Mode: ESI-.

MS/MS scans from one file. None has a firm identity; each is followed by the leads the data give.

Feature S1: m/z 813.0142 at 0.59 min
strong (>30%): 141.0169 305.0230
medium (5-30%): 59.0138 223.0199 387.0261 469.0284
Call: Reads as salt cluster ion (C18H30O22PNa8-). (p = 0.53)

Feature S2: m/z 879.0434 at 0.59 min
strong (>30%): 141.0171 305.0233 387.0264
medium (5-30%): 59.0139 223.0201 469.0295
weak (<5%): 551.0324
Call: Reads as salt cluster ion (C22H33O22Na10-). (p = 0.92)

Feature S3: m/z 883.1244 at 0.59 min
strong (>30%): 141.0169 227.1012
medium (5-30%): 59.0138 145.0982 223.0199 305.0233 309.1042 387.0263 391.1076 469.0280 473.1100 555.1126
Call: Not annotated.

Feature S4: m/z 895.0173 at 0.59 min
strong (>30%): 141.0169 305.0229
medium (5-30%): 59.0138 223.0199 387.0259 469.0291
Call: Reads as salt cluster ion (C22H33O22Na9K-). (p = 0.82)

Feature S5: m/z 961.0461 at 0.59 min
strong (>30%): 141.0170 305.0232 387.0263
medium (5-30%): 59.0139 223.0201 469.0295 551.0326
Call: Reads as salt cluster ion (C24H36O24Na11-). (p = 0.62)

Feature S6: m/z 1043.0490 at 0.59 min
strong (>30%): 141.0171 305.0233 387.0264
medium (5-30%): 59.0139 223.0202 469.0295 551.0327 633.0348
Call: Reads as salt cluster ion (C26H39O26Na12-). (p = 0.62)

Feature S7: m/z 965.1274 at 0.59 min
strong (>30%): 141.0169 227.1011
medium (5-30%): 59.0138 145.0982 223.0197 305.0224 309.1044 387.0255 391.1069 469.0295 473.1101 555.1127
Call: No annotation.

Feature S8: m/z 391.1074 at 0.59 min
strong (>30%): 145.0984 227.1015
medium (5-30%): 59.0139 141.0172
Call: Unassigned.

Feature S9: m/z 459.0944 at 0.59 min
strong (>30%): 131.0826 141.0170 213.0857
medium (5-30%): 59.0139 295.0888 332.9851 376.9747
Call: No confident match or formula.

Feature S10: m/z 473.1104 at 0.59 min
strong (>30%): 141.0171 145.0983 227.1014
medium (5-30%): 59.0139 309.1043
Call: No annotation.

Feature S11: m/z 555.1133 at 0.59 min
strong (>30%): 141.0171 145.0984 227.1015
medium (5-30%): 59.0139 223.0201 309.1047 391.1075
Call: No annotation.

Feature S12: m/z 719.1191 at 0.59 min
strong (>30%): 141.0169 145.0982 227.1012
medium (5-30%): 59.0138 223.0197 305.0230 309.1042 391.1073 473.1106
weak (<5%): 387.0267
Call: Not annotated.

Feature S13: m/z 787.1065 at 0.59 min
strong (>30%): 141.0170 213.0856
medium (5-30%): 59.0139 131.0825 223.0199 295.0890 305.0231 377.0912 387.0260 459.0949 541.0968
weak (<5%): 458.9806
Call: No annotation.

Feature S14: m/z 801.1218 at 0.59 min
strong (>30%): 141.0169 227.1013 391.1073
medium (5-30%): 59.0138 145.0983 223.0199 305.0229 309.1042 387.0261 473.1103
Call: Not annotated.

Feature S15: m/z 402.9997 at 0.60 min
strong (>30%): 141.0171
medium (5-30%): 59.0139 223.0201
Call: Reads as salt cluster ion (C8H15O12PNa3-). (p = 0.97)
